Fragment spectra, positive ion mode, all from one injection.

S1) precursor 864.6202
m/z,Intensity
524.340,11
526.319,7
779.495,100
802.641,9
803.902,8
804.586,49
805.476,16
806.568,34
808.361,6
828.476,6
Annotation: Best ion formula, uncertain: C46H90NO11S+. A better scan would help confirm this. Much of the strong signal is not assigned to this ion. Retention time: 1034 s.

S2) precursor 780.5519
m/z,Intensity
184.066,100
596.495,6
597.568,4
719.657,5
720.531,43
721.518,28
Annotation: Best ion formula, uncertain: C44H79NO8P+. A better scan would help confirm this. Retention time: 1049 s.

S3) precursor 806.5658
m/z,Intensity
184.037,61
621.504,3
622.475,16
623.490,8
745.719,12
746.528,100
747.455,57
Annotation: Best ion formula, uncertain: C46H81NO8P+. A better scan would help confirm this. Retention time: 1052 s.

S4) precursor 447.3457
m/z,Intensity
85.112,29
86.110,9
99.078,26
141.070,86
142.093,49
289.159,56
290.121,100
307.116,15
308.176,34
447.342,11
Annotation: Best ion formula, uncertain: C28H47O4+. A better scan would help confirm this. Much of the strong signal is not assigned to this ion. Retention time: 1073 s.

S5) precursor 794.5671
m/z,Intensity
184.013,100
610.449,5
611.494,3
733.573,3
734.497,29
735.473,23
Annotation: Best ion formula, uncertain: C45H81NO8P+. A better scan would help confirm this. Retention time: 1077 s.

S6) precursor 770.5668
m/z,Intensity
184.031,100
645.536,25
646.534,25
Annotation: Ion C43H81NO8P+, likely [M+H]+ of C43H80NO8P; structure open. Retention time: 1080 s.
Peaks:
645.536 = C41H74O3P+
646.534 = C40H73NO3P+

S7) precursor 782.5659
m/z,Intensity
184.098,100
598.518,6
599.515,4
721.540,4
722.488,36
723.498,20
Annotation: A weak lead: PC 36:4, C44H81NO8P, [M]+. Retention time: 1123 s.
Peaks:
184.098 = C9H14NO3+
598.518 = C39H68NO3+
722.488 = C41H71O8P+•
723.498 = C41H72O8P+ loss of C3H9N

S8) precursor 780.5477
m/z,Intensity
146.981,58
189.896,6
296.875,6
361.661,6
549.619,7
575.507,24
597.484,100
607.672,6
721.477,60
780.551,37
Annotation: Ion C42H80NNaO8P+, likely [M+Na]+ of C42H80NO8P; structure open. Retention time: 1125 s.
Peaks:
146.981 = C2H5NaO4P+
575.507 = C40H65NO+•
721.477 = C39H71NaO8P+ loss of C3H9N
780.551 = C42H80NNaO8P+ precursor

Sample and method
Sample origin: Homo sapiens
Extract: modified Folch chloroform/methanol
Method: LC-MS positive mode, Orbitrap Velos, CSH column
Material: plasma
Title: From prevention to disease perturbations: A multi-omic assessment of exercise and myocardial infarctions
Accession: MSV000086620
